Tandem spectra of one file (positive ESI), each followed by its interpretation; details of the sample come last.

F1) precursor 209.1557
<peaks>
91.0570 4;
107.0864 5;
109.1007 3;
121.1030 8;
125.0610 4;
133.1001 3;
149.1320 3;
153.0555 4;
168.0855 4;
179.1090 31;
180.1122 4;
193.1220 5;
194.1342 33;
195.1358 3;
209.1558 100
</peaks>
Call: By mass alone: 107.0864 C8H11+. Observed at 6.4 min.

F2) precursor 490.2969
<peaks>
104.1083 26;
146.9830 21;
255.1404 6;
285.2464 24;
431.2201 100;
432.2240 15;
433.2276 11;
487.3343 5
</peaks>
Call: Formula candidates: C31H40NO4+, score 0.12. Observed at 6.4 min.

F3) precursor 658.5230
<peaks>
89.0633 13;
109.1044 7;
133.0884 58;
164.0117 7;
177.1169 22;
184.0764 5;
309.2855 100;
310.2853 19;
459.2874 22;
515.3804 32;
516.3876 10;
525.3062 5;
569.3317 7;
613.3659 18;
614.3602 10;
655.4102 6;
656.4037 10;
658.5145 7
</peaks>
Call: Tentative composition C37H72NO8+. This spectrum alone may not be enough to confirm it. Much of the strong signal is not assigned to this ion. Observed at 8.1 min.

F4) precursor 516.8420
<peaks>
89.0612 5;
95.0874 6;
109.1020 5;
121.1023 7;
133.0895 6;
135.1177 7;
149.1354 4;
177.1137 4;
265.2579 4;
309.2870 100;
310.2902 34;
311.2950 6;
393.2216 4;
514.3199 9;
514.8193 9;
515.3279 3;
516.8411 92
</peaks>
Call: By mass alone: 135.1177 C10H15+, 121.1023 C9H13+. Observed at 8.8 min.

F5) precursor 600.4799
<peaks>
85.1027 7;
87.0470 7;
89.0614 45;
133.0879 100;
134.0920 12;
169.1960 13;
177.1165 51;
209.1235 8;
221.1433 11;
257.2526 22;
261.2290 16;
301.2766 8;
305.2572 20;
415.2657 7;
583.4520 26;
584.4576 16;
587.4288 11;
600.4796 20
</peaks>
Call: Precursor loses NH3 to 583.4520. By mass alone: 169.1960 C12H25+. Observed at 7.8 min.

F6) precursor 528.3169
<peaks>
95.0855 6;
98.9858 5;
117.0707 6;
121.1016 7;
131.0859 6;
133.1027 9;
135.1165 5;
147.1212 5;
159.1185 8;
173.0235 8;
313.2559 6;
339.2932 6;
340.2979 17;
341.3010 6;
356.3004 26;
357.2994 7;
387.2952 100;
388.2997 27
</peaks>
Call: By mass alone: 135.1165 C10H15+, 131.0859 C10H11+, 121.1016 C9H13+, 117.0707 C9H9+, 95.0855 C7H11+. Observed at 6.9 min.

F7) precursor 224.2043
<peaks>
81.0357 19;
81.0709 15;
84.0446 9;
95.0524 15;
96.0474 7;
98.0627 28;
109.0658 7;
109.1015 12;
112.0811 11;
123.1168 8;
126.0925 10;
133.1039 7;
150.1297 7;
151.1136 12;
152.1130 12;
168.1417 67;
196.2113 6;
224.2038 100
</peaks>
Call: Precursor loses C4H8 to 168.1417. Observed at 6.8 min.

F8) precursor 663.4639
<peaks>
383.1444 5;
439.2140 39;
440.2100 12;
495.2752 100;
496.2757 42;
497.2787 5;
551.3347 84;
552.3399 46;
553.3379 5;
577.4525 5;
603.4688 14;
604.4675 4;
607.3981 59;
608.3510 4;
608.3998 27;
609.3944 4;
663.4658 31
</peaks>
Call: Formula candidates: C42H63O6+, score 0.19. Observed at 11.8 min.

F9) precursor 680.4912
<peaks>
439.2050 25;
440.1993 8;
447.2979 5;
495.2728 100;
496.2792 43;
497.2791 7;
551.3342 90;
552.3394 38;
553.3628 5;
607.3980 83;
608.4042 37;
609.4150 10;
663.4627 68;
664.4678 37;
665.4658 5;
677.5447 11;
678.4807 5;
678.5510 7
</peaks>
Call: Precursor loses NH3 to 663.4627. Formula candidates: C42H66NO6+, score 0.39. Observed at 11.8 min.

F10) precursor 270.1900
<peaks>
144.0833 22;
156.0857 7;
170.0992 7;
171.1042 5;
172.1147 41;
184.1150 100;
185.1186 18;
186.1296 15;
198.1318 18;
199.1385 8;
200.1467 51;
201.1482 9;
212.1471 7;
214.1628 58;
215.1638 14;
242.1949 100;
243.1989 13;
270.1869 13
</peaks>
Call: Precursor loses CO to 242.1949. Formula candidates: C15H28NOS+, score 0.40. Observed at 7.5 min.

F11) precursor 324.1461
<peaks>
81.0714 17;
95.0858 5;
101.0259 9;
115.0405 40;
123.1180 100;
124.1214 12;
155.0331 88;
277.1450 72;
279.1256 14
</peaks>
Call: Precursor loses CH3NO to 279.1256. By mass alone: 95.0858 C7H11+. Observed at 6.3 min.

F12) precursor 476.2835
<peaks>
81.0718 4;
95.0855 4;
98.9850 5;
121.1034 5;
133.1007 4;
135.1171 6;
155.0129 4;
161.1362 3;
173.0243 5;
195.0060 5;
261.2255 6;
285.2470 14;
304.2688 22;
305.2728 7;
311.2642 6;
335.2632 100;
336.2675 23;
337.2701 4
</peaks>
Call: Precursor loses C2H8NO4P to 335.2632. By mass alone: 135.1171 C10H15+. Observed at 6.5 min.

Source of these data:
Source given for the study: food metagenome
Instrument: maXis
Preparation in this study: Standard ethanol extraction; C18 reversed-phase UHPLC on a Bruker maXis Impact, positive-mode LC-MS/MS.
Extract: ethanol
Method: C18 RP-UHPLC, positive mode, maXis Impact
Material: Philadelphia cream cheese
Data set: GFOP - Food - Plate10 complex condiments
